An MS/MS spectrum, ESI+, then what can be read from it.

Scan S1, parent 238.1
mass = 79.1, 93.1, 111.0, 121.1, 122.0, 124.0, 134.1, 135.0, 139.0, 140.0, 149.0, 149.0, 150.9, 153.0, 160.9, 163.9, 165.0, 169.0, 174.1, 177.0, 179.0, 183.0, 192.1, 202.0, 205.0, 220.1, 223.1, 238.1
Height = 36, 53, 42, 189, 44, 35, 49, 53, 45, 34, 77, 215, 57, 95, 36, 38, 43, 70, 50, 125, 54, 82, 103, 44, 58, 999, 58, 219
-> Tentative composition C11H12NO5+. Confidence 0.59. It comes off at 122 s.

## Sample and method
Mass spectrometer: Maxis II HD Bruker q-TOF
Sample metadata: run type: standard
Title: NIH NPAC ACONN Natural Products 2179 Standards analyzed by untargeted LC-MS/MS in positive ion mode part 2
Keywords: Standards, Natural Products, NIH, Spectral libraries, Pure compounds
